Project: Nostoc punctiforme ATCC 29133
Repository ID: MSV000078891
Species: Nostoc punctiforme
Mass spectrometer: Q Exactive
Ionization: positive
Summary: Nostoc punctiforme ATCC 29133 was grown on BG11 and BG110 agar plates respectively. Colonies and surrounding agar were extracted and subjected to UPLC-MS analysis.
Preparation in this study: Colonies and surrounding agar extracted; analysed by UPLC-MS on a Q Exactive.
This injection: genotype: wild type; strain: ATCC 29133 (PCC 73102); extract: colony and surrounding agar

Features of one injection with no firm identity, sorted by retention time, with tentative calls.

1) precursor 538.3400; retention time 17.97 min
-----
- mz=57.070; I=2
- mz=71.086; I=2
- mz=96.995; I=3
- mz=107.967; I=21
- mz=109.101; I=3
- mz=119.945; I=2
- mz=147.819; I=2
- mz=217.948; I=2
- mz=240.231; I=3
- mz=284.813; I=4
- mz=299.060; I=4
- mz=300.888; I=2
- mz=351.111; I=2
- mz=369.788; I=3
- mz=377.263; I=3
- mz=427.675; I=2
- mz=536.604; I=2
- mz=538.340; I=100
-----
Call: By mass alone: 109.101 C8H13+, 71.086 C5H11+, 57.070 C4H9+. No formula scored well. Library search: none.

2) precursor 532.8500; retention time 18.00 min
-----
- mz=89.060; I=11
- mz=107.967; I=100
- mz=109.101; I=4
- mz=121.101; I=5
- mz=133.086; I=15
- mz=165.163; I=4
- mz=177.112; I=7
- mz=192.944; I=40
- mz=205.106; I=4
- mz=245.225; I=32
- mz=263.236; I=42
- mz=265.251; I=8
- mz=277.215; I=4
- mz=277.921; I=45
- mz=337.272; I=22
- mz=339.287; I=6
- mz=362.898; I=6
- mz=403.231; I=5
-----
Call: Reads as inorganic or metal-containing ion. A better scan would help confirm this.

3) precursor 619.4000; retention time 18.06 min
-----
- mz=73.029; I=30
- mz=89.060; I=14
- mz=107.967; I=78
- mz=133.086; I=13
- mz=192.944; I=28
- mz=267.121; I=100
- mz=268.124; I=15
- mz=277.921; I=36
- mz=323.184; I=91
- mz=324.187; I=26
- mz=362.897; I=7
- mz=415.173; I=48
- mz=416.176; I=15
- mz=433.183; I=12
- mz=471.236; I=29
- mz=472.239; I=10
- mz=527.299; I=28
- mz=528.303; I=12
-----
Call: By mass alone: 89.060 C4H9O2+, 73.029 C3H5O2+. No formula scored well. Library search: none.
